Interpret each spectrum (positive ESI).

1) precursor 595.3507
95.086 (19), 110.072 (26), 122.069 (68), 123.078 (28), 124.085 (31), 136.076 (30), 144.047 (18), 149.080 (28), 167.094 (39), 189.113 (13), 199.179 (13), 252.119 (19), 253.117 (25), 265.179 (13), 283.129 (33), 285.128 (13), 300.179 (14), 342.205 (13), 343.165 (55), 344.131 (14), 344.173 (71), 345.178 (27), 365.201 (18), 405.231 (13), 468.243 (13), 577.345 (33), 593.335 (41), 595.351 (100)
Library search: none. Formula: undetermined. Small ions: 149.080 C6H13O4+, 136.076 C8H10NO+, 110.072 C5H8N3+, 95.086 C7H11+. Commonly read as 136.076 (tyrosine immonium), 110.072 (histidine immonium), though other structures fit. Observed at 257 s.

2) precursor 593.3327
343.165 (72, C19H23N2O4+), 344.172 (100, C19H24N2O4+•), 345.176 (20), 346.180 (2), 466.234 (2), 468.249 (20, C26H34N3O5+), 469.255 (15), 470.259 (4), 591.317 (3), 593.332 (27, precursor)
C33H45N4O6+; most likely C33H44N4O6 as [M+H]+. No structure assigned. Class: Tetrapyrroles and derivatives. (p = 0.74). Observed at 247 s.
Structure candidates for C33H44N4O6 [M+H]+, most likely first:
  16% CCC1=C(C)C(Cc2[nH]c(C=C3N=C(CC4NC(=O)C(C)C4CC)C(C)=C3CCC(=O)O)c(CCC(=O)O)c2C)NC1=O (in silico)
  84% not listed

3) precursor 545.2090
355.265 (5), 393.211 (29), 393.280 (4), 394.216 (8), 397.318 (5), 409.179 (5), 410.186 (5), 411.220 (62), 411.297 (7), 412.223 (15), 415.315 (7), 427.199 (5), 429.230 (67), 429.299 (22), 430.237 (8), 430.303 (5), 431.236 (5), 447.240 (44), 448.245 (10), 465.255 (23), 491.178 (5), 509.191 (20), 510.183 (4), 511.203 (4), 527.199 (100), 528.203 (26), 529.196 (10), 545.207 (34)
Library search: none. Ranked ion formulas (unconfirmed): C23H37N4O7S2+ 0.10. Losses from the precursor: H2O to 527.199. Observed at 279 s.

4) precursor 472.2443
120.080 (12, C8H10N+), 122.068 (5), 136.061 (5, C4H10NO4+), 137.060 (7, C8H9O2+), 145.099 (6), 156.076 (5, C6H10N3O2+), 173.132 (10, C13H17+), 180.102 (100, C10H14NO2+), 181.104 (12), 183.102 (39, C10H15O3+), 184.107 (11), 199.149 (6), 199.180 (18, C11H23N2O+), 208.102 (6), 226.105 (7), 227.173 (26), 247.115 (5), 250.192 (7), 266.116 (7, C17H16NO2+), 276.137 (5, C19H18NO+), 283.130 (6), 303.173 (10), 320.177 (8), 345.143 (9), 346.145 (12), 347.160 (41, C18H23N2O5+), 348.161 (11), 455.245 (6)
Best ion formula, uncertain: C25H34N3O6+. (p = 0.54). Observed at 244 s.

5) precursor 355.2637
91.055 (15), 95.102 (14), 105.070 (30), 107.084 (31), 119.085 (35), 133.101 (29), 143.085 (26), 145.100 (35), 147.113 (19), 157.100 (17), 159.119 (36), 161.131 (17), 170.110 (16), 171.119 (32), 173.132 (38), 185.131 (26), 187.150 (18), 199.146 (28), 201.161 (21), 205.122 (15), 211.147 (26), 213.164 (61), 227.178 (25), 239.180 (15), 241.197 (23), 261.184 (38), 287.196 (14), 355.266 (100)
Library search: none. Formula: undetermined. Small ions: 173.132 C13H17+, 147.113 C6H15N2O2+, 143.085 C11H11+, 133.101 C10H13+, 105.070 C8H9+. Observed at 277 s.

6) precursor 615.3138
190.087 (6, C11H12NO2+), 202.084 (20, C10H13NNaO2+), 278.174 (4), 279.145 (7), 281.165 (3), 313.153 (15, C18H21N2O3+), 314.154 (4), 315.169 (6), 321.158 (8, C20H21N2O2+), 322.165 (4, C17H24NO5+), 325.151 (20, C14H21N4O5+), 327.168 (6, C17H24N2NaO3+), 344.170 (4), 365.148 (40, C19H22N2NaO4+), 366.154 (42, C19H23N2NaO4+•), 367.166 (8), 368.164 (7, C25H22NO2+), 374.223 (3, C24H28N3O+), 432.224 (3), 447.251 (3), 448.253 (3), 490.231 (41), 491.236 (42), 492.243 (27), 493.247 (9), 571.325 (5, C32H44N4NaO4+), 613.294 (13), 615.315 (100, precursor)
The ion is C33H44N4NaO6+. Class: Tetrapyrroles and derivatives. (p = 0.96). Observed at 248 s.

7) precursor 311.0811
92.049 (12, C6H6N+ (*c1ccc(N)cc1)), 108.044 (43, C6H6NO+), 109.047 (3), 127.049 (4, C5H7N2O2+), 141.053 (6), 154.061 (16, C6H8N3O2+ (*Nc1cc(OC)nc(OC)n1)), 155.068 (7), 156.011 (27, C6H6NO2S+ (*S(=O)(=O)c1ccc(N)cc1)), 156.077 (100, C6H10N3O2+ (*Nc1cc(OC)nc(OC)n1)), 157.048 (3), 157.079 (8), 173.058 (18, C9H7N3O+•), 218.023 (9, C6H8N3O4S+ (*S(=O)(=O)Nc1cc(OC)nc(OC)n1)), 230.080 (6), 245.103 (12, C12H13N4O2+), 311.080 (13, precursor)
Likely Sulfadimethoxine, COc1cc(NS(=O)(=O)c2ccc(N)cc2)nc(OC)n1 (C12H14N4O4S, [M+H]+). Class: Benzene and substituted derivatives. (p = 0.79). Observed at 230 s.
Structure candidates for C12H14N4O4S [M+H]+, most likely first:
  79% Sulfadimethoxine, COc1cc(NS(=O)(=O)c2ccc(N)cc2)nc(OC)n1
  9% sulphamoprine, COc1cc(OC)nc(NS(=O)(=O)c2ccc(N)cc2)n1
  5% Sulfadoxine, COc1ncnc(NS(=O)(=O)c2ccc(N)cc2)c1OC
  7% not listed

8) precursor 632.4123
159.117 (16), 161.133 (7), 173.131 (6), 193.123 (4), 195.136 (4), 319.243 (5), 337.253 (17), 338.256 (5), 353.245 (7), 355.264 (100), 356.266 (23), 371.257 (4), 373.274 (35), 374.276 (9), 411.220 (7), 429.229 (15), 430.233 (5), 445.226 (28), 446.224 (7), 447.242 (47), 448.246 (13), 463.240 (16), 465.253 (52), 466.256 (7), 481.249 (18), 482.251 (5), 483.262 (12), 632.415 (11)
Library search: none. Formula: undetermined. Small ions: 161.133 C12H17+, 159.117 C12H15+. Observed at 292 s.

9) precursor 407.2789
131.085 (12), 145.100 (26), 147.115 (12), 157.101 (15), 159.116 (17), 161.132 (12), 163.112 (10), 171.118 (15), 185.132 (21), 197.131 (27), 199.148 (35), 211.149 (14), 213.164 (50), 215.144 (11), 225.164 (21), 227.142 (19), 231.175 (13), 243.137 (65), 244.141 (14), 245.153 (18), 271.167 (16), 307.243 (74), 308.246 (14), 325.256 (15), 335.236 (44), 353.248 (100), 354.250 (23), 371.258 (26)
The ion is C24H39O5+. Observed at 295 s.

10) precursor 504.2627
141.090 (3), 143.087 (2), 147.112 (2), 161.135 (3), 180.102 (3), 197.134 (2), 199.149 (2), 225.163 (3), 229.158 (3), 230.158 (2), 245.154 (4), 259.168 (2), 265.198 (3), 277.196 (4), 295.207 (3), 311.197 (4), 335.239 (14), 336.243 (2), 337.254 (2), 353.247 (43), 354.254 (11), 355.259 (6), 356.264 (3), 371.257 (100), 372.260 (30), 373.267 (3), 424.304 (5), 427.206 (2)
C24H42NO8S+; most likely C24H38O8S as [M+NH4]+. No structure assigned. Some main peaks are unassigned, so the spectrum may be mixed. Observed at 272 s.

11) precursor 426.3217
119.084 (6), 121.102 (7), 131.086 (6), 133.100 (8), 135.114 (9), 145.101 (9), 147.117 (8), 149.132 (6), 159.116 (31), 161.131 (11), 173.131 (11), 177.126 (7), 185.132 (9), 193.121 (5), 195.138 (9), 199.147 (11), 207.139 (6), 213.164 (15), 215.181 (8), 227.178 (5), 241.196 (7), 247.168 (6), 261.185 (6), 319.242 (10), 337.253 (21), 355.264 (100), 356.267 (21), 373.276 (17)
The ion is C24H44NO5+. Observed at 300 s.

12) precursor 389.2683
105.073 (9), 107.087 (15), 119.087 (16), 121.100 (15), 133.101 (16, C10H13+), 145.102 (21, C11H13+), 147.115 (16), 157.100 (20, C12H13+), 159.115 (21), 161.132 (10, C12H17+), 171.116 (14, C13H15+), 173.132 (13, C13H17+), 183.118 (11), 185.132 (10, C14H17+), 197.132 (10, C15H17+), 199.147 (15, C15H19+), 211.147 (22, C16H19+), 213.160 (12), 227.143 (11, C16H19O+), 252.185 (15), 253.158 (9), 253.194 (11, C19H25+), 259.169 (11, C17H23O2+), 271.167 (10), 335.236 (15, C24H31O+), 353.247 (100, C24H33O2+), 354.249 (17), 371.256 (12)
The ion is C24H37O4+. Class: Steroids and steroid derivatives. A better scan would help confirm this. (p = 0.98). Observed at 304 s.
Structure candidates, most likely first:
  10% 3,12-Diketocholanic acid, CC(CCC(=O)O)C1CCC2C3CCC4CC(=O)CCC4(C)C3CC(=O)C12C as [M+H]+
  7% 7-Ketodeoxycholic acid, CC(CCC(=O)O)C1CCC2C3C(=O)CC4CC(O)CCC4(C)C3CC(O)C12C as [M+H-H2O]+
  4% 3beta-Hydroxy-19-oxochol-5-en-24-oic Acid, CC(CCC(=O)O)C1CCC2C3CC=C4CC(O)CCC4(C=O)C3CCC12C as [M+H]+
  3% 3,7-Diketocholanic acid, CC(CCC(=O)O)C1CCC2C3C(=O)CC4CC(=O)CCC4(C)C3CCC12C as [M+H]+
  76% not listed

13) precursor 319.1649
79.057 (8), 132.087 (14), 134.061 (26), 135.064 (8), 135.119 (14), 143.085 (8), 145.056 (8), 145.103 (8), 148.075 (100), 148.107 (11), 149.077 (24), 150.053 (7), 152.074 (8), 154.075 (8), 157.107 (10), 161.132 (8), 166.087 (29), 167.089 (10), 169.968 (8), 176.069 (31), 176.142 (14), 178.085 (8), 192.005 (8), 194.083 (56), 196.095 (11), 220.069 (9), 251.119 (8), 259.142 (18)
C17H23N2O4+; most likely C17H22N2O4 as [M+H]+. No structure assigned. Observed at 235 s.

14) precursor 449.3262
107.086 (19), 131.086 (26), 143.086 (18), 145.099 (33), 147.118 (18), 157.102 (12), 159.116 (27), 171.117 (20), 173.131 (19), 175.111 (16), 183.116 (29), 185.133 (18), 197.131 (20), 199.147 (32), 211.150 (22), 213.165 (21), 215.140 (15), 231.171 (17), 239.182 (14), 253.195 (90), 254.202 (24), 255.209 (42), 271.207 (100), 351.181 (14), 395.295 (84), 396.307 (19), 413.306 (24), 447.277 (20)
The ion is C27H45O5+. A better scan would help confirm this. Observed at 260 s.

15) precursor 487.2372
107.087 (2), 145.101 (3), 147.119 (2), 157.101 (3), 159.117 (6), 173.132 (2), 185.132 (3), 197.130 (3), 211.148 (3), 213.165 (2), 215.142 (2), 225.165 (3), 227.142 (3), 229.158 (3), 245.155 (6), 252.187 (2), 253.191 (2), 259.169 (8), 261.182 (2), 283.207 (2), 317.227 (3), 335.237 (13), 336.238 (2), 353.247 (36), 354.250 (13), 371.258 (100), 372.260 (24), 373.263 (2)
C24H39O8S+; most likely C24H38O8S as [M+H]+. No structure assigned. Observed at 271 s.

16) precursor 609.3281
120.079 (2), 124.075 (3), 164.070 (5, C9H10NO2+), 180.102 (100, C10H14NO2+), 181.105 (13), 182.083 (10, C12H10N2+•), 183.083 (3), 287.140 (5), 303.170 (34, C17H23N2O3+), 304.174 (7), 484.245 (9), 485.249 (2), 486.265 (4), 549.155 (6)
C33H45N4O7+; most likely C33H44N4O7 as [M+H]+. No structure assigned. Class: Tetrapyrroles and derivatives. (p = 0.84). Observed at 274 s.
Structure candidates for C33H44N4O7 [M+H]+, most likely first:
  30% CCC1=C(C)C(Cc2[nH]c(Cc3[nH]c(CC4NC(=O)C(C)=C4CCO)c(C)c3CCC(=O)O)c(CCC(=O)O)c2C)NC1=O
  4% CC=C1C(=O)NC(Cc2[nH]c(Cc3[nH]c(=CC4NC(=O)C(C)C4CC)c(=CO)c3CCC(=O)O)c(CCC(=O)O)c2C)C1C
  4% CCC1C(=O)NC(Cc2[nH]c(Cc3[nH]c(C=C4NC(=O)C(C)C4CC)c(C)c3CCC(=O)O)c(CCC(=O)O)c2C)C1=CO
  62% not listed

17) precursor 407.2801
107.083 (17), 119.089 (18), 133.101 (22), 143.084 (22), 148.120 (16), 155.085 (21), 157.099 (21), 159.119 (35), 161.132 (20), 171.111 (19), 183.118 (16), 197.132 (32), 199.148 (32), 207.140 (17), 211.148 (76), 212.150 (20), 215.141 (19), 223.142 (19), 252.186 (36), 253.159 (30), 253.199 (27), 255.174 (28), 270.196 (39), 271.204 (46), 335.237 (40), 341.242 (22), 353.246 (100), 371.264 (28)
The ion is C24H39O5+. Observed at 235 s.

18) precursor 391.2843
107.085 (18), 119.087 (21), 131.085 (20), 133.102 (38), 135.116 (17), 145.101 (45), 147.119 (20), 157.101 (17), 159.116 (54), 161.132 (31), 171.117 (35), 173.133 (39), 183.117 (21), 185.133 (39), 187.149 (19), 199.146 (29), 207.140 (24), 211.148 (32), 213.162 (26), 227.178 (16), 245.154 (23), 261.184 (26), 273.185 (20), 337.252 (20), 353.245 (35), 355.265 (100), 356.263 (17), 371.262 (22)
The ion is C24H39O4+. A better scan would help confirm this. Observed at 281 s.

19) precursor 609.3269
118.086 (5, C5H12NO2+), 147.080 (5, C10H11O+), 148.076 (45, C9H10NO+), 149.082 (6), 150.091 (13, C9H12NO+), 166.087 (100, C9H12NO2+), 167.091 (12), 168.103 (33), 169.092 (4), 180.100 (18), 192.064 (4), 211.150 (4), 231.145 (4, C9H19N4O3+), 273.159 (14, C16H21N2O2+), 275.177 (10), 287.139 (8, C16H19N2O3+), 291.170 (29, C16H23N2O3+), 293.184 (23), 294.188 (6), 299.142 (6, C22H19O+), 303.166 (6, C12H23N4O5+), 413.264 (7, C21H37N2O6+), 482.229 (4), 483.242 (4), 484.242 (4), 569.238 (4), 607.305 (6), 607.382 (7)
C33H45N4O7+; most likely C33H44N4O7 as [M+H]+. No structure assigned. Class: Tetrapyrroles and derivatives. (p = 0.84). Observed at 285 s.
Structure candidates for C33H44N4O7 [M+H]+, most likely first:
  10% CCC1=C(C)C(Cc2[nH]c(Cc3[nH]c(CC4NC(=O)C(C)=C4CCO)c(C)c3CCC(=O)O)c(CCC(=O)O)c2C)NC1=O
  90% not listed

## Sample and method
Species: Mus musculus
Instrument: impact
Sample: material: caecum tissue; extract: methanol-water (1:1); method: C18 RP-UHPLC, Bruker Maxis Impact, positive ESI; health: healthy
Title: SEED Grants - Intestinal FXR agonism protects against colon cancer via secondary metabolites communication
